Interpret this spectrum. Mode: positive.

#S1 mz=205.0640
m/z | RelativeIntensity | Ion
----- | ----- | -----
84.045 | 370 | C4H6NO+
85.029 | 263 | C4H5O2+
86.097 | 318 | C5H12N+
90.056 | 230 | C3H8NO2+
102.055 | 304 | C4H8NO2+
109.065 | 196 | C7H9O+ (loss of H4N2O2S)
128.071 | 218 | C6H10NO2+ (loss of CH3NOS)
129.055 | 176 | C6H9O3+ (loss of CH4N2S)
142.032 | 716 | C6H8NOS+ (loss of CH5NO2)
146.982 | 999 | 
150.059 | 205 | C5H12NO2S+ (loss of C2HNO)
158.118 | 761 | 
159.121 | 173 | 
188.092 | 185 | 
Result: Best ion formula, uncertain: C7H13N2O3S+. Another ion of the same compound would help confirm this. (p = 0.80). Retention time: 22 s.

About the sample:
Species: Homo sapiens
Acquired on: Q Exactive
Study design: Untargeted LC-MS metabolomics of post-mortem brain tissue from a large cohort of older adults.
Sample metadata: material: brain tissue
Dataset: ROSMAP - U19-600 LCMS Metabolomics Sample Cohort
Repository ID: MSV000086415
